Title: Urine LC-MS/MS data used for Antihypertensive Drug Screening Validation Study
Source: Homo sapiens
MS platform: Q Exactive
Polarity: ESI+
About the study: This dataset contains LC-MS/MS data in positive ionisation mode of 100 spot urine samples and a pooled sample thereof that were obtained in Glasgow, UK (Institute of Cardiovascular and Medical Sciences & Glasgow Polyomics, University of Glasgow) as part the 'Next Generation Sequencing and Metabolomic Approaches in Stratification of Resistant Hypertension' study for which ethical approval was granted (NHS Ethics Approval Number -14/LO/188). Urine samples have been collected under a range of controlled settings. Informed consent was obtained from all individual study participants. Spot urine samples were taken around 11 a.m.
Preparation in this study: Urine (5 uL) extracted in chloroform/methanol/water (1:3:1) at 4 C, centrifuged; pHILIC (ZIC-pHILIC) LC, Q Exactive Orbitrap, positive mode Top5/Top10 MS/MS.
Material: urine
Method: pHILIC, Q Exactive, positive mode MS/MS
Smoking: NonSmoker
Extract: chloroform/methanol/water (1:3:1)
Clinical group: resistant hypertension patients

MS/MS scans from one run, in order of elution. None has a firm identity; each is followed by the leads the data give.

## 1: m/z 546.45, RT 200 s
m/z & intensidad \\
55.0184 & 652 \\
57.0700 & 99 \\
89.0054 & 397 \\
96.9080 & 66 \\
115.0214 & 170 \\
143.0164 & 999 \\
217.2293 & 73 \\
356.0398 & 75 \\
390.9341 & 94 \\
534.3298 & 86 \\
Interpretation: Low-mass fragments fit 57.0700 C4H9+, 55.0184 C3H3O+.

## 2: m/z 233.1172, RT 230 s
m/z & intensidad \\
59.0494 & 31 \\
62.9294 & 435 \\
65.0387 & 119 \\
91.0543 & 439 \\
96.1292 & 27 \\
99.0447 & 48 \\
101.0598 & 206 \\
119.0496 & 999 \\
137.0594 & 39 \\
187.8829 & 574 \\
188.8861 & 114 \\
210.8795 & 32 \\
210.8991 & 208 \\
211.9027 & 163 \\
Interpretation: Low-mass fragments fit 101.0598 C5H9O2+, 91.0543 C7H7+, 65.0387 C5H5+. Possible markers: 91.0543 (benzyl or tropylium).

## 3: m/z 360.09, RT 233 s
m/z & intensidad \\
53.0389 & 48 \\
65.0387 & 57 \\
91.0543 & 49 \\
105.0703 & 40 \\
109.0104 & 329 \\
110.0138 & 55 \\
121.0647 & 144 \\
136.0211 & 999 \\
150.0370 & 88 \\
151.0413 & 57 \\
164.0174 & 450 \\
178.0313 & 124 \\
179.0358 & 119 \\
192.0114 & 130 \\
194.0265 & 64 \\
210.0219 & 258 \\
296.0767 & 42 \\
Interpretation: Low-mass fragments fit 121.0647 C8H9O+, 65.0387 C5H5+.
